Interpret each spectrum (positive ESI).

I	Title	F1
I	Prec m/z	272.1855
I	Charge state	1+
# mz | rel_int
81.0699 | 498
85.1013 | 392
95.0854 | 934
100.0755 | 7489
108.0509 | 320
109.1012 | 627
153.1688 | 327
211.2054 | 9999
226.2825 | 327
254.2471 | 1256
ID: Tentative composition C14H26NO4+. Retention 5.0 min.

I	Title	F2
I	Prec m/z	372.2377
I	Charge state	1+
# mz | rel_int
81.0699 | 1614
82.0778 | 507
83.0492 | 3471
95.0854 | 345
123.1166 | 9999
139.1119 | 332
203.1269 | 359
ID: The ion is C19H34NO6+. A better scan would help confirm this. Retention 5.0 min.
Peak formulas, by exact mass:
81.0699: C6H9+
83.0492: C5H7O+
123.1166: C9H15+

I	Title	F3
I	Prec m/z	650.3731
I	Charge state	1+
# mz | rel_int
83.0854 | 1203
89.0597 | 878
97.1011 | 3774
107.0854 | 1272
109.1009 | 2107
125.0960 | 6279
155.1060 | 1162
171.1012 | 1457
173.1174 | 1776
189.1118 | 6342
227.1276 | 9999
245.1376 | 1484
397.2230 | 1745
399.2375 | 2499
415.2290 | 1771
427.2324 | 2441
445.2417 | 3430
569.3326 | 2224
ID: Tentative composition C31H56NO13+. Retention 5.0 min.
Peak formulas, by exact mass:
83.0854: C6H11+
89.0597: C4H9O2+
97.1011: C7H13+
107.0854: C8H11+
109.1009: C8H13+
125.0960: C8H13O+
155.1060: C9H15O2+
171.1012: C9H15O3+
173.1174: C9H17O3+
189.1118: C9H17O4+
227.1276: C12H19O4+
245.1376: C12H21O5+
399.2375: C21H35O7+
427.2324: C22H35O8+
445.2417: C22H37O9+
569.3326: C30H49O10+ (loss of CH7NO3)

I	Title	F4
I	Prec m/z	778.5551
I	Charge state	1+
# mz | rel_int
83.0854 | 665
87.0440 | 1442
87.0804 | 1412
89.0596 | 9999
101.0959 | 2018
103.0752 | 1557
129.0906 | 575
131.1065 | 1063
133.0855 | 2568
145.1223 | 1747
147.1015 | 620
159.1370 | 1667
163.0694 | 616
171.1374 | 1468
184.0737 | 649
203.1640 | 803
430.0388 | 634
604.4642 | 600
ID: By mass alone: 171.1374 C10H19O2+, 147.1015 C7H15O3+, 145.1223 C8H17O2+, 133.0855 C6H13O3+, 131.1065 C7H15O2+, 129.0906 C7H13O2+, 103.0752 C5H11O2+, 101.0959 C6H13O+, 89.0596 C4H9O2+, 87.0804 C5H11O+, 87.0440 C4H7O2+, 83.0854 C6H11+. Often a marker: 133.0855 (polyethylene glycol unit), 89.0596 (polyethylene glycol unit); isomers are possible. No confident formula. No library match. Retention 5.0 min.

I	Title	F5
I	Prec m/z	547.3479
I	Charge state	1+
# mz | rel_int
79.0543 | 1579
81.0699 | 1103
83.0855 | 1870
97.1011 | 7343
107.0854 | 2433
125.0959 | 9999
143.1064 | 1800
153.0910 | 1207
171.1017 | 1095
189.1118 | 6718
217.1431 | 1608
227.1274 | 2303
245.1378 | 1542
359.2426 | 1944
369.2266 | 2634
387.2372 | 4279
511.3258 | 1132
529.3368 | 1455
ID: C28H51O10+; most likely C28H50O10 as [M+H]+. No structure assigned. Retention 5.0 min.
Peak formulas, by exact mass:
79.0543: C6H7+
81.0699: C6H9+
83.0855: C6H11+
97.1011: C7H13+
107.0854: C8H11+
125.0959: C8H13O+
143.1064: C8H15O2+
153.0910: C9H13O2+
171.1017: C9H15O3+
189.1118: C9H17O4+
217.1431: C11H21O4+
227.1274: C12H19O4+
245.1378: C12H21O5+
359.2426: C19H35O6+
369.2266: C20H33O6+
387.2372: C20H35O7+
511.3258: C28H47O8+ (loss of 2 H2O)
529.3368: C28H49O9+ (loss of H2O)

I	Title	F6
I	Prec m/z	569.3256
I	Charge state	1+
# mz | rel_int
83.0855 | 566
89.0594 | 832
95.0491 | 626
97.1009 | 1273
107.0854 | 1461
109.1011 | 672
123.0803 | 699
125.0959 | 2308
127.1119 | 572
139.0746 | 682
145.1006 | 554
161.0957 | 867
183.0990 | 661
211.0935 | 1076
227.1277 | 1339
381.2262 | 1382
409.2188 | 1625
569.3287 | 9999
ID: By mass alone: 145.1006 C11H13+, 127.1119 C8H15O+, 125.0959 C8H13O+, 123.0803 C8H11O+, 109.1011 C8H13+, 107.0854 C8H11+, 97.1009 C7H13+, 95.0491 C6H7O+, 89.0594 C4H9O2+, 83.0855 C6H11+. Often a marker: 89.0594 (polyethylene glycol unit); isomers are possible. No confident formula. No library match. Retention 5.0 min.

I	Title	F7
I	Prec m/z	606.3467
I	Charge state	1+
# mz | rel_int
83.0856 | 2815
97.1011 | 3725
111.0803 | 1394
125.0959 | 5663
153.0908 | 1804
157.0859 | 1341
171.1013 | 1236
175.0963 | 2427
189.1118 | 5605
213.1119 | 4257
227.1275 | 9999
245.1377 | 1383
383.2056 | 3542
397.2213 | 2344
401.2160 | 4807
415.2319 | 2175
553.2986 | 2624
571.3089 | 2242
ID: Tentative composition C29H52NO12+. Retention 5.0 min.
Peak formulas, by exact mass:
83.0856: C6H11+
97.1011: C7H13+
111.0803: C7H11O+
125.0959: C8H13O+
153.0908: C9H13O2+
157.0859: C8H13O3+
171.1013: C9H15O3+
175.0963: C8H15O4+
189.1118: C9H17O4+
213.1119: C11H17O4+
227.1275: C12H19O4+
245.1377: C12H21O5+
383.2056: C20H31O7+
397.2213: C21H33O7+
401.2160: C20H33O8+
415.2319: C21H35O8+
553.2986: C29H45O10+ (loss of 2 H2O + NH3)
571.3089: C29H47O11+ (loss of H2O + NH3)

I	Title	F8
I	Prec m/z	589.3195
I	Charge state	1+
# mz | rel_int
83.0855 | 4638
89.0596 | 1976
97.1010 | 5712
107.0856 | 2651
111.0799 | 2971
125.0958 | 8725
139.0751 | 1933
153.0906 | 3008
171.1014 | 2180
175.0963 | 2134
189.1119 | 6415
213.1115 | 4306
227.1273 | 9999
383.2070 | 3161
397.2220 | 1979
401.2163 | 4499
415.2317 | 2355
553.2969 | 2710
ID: Tentative composition C29H49O12+. Retention 5.0 min.
Peak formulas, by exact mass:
83.0855: C6H11+
89.0596: C4H9O2+
97.1010: C7H13+
107.0856: C8H11+
111.0799: C7H11O+
125.0958: C8H13O+
139.0751: C8H11O2+
153.0906: C9H13O2+
171.1014: C9H15O3+
175.0963: C8H15O4+
189.1119: C9H17O4+
213.1115: C11H17O4+
227.1273: C12H19O4+
397.2220: C21H33O7+
401.2163: C20H33O8+
415.2317: C21H35O8+

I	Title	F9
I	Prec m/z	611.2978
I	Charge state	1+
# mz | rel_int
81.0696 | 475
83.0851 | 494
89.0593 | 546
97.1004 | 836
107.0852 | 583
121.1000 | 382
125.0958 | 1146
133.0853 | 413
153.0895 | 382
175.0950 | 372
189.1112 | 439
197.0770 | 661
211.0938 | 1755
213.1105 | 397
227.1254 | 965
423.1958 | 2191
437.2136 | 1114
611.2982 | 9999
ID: By mass alone: 133.0853 C6H13O3+, 125.0958 C8H13O+, 107.0852 C8H11+, 89.0593 C4H9O2+, 83.0851 C6H11+, 81.0696 C6H9+. Often a marker: 133.0853 (polyethylene glycol unit), 89.0593 (polyethylene glycol unit); isomers are possible. No confident formula. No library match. Retention 5.1 min.

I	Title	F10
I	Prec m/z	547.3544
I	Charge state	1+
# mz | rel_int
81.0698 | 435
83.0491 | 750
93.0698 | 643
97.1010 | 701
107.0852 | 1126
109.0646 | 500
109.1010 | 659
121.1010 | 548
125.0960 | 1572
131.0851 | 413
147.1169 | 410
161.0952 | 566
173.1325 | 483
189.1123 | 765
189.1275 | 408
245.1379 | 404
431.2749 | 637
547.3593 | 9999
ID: By mass alone: 173.1325 C13H17+, 147.1169 C11H15+, 131.0851 C10H11+, 125.0960 C8H13O+, 121.1010 C9H13+, 109.1010 C8H13+, 109.0646 C7H9O+, 107.0852 C8H11+, 97.1010 C7H13+, 93.0698 C7H9+, 83.0491 C5H7O+, 81.0698 C6H9+. No confident formula. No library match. Retention 5.1 min.

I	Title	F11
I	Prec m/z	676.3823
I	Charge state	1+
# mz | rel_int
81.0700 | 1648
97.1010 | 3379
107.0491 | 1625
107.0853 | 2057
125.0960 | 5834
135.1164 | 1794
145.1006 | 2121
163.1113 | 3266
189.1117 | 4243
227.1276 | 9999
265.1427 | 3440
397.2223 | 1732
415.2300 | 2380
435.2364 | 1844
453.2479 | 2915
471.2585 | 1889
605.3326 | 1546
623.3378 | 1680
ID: Tentative formulas, best first: C32H58N3O10S+ 0.73. Under C32H58N3O10S+: main product ions: 471.2585 C24H39O9+, 453.2479 C24H37O8+, 435.2364 C24H35O7+, 397.2223 C21H33O7+, 265.1427 C15H21O4+, 227.1276 C12H19O4+, 189.1117 C9H17O4+, 163.1113 C11H15O+, 145.1006 C11H13+, 135.1164 C10H15+, 125.0960 C8H13O+, 107.0853 C8H11+, 107.0491 C7H7O+, 97.1010 C7H13+, 81.0700 C6H9+. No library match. Retention 5.1 min.

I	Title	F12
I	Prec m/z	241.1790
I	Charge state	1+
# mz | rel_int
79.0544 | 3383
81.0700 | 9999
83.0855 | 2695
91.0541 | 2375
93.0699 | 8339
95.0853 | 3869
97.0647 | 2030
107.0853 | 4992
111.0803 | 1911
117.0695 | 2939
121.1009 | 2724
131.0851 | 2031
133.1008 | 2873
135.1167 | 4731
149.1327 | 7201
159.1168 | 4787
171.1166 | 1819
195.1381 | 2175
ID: A weak lead: FA 12:2;O ethyl ester, C14H24O3, [M+H]+. Retention 5.1 min.
Peak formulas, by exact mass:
79.0544: C6H7+
81.0700: C6H9+
83.0855: C6H11+
91.0541: C7H7+
93.0699: C7H9+
95.0853: C7H11+
97.0647: C6H9O+
107.0853: C8H11+
111.0803: C7H11O+
117.0695: C9H9+
121.1009: C9H13+
131.0851: C10H11+
135.1167: C10H15+
149.1327: C11H17+ (loss of C3H8O3)
159.1168: C12H15+ (loss of C2H10O3)
171.1166: C13H15+ (loss of CH10O3)
195.1381: C12H19O2+ (loss of C2H6O)

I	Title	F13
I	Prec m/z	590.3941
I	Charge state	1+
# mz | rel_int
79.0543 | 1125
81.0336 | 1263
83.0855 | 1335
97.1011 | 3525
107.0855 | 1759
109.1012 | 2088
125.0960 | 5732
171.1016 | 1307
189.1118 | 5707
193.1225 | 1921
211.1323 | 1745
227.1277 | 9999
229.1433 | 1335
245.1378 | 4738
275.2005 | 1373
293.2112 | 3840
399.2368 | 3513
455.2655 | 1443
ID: By mass alone: 171.1016 C9H15O3+, 125.0960 C8H13O+, 109.1012 C8H13+, 107.0855 C8H11+, 97.1011 C7H13+, 83.0855 C6H11+, 81.0336 C5H5O+, 79.0543 C6H7+. No confident formula. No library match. Retention 5.1 min.

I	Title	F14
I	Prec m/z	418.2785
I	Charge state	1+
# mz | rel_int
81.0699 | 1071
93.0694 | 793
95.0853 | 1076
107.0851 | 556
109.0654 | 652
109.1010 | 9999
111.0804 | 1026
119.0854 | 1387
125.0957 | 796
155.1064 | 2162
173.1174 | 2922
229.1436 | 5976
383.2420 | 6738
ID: Tentative composition C21H40NO7+. Retention 5.1 min.
Peak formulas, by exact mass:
81.0699: C6H9+
93.0694: C7H9+
95.0853: C7H11+
107.0851: C8H11+
109.0654: C7H9O+
109.1010: C8H13+
111.0804: C7H11O+
119.0854: C9H11+
125.0957: C8H13O+
155.1064: C9H15O2+
173.1174: C9H17O3+
229.1436: C12H21O4+
383.2420: C21H35O6+ (loss of H2O + NH3)

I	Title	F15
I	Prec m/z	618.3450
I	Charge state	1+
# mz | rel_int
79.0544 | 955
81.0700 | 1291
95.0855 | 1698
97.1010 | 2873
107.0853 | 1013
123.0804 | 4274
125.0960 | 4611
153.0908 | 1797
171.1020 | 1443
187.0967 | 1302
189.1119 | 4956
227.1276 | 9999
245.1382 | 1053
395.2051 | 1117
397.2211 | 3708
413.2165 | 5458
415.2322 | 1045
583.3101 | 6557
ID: Tentative composition C30H52NO12+. Another ion of the same compound would help confirm this. Retention 5.1 min.
Peak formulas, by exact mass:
79.0544: C6H7+
81.0700: C6H9+
95.0855: C7H11+
97.1010: C7H13+
107.0853: C8H11+
123.0804: C8H11O+
125.0960: C8H13O+
153.0908: C9H13O2+
171.1020: C9H15O3+
187.0967: C9H15O4+
189.1119: C9H17O4+
227.1276: C12H19O4+
245.1382: C12H21O5+
395.2051: C21H31O7+
397.2211: C21H33O7+
413.2165: C21H33O8+
415.2322: C21H35O8+
583.3101: C30H47O11+ (loss of H2O + NH3)

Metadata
Study organism: Homo sapiens
Acquired on: Q Exactive
Setting: house
Extract: ethanol
Material: surface swab
Title: Homechem LCMS data
Keywords: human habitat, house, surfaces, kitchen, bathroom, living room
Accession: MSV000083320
